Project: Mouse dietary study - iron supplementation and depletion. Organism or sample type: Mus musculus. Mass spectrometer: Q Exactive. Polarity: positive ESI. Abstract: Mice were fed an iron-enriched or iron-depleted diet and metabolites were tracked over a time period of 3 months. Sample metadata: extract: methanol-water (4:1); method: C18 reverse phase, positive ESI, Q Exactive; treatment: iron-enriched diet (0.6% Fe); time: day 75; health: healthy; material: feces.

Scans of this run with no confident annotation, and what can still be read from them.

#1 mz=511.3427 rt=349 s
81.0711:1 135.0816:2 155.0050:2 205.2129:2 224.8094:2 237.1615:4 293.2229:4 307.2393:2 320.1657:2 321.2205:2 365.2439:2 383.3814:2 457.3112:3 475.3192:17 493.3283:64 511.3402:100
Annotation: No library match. Tentative formulas, best first: C25H52O8P+, score 0.17.

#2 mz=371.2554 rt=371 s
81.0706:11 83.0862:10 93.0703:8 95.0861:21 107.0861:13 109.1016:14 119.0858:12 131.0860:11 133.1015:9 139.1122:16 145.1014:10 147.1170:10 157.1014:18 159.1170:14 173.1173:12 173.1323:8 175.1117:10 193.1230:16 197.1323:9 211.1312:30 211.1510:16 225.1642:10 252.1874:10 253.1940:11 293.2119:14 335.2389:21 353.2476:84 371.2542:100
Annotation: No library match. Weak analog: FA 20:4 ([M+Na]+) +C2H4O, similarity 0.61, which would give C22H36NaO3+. Tentative formulas, best first: C22H36NaO3+, score 0.19. Small ions: 159.1170 C12H15+, 157.1014 C12H13+, 95.0861 C7H11+.

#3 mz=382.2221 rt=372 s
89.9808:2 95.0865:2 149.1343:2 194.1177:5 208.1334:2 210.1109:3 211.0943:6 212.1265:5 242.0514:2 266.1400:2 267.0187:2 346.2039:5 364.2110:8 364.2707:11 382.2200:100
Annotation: C18H33NNaO6+; most likely C18H33NO6 as [M+Na]+. No structure assigned. Another ion of the same compound would help confirm this. Confidence 0.74.
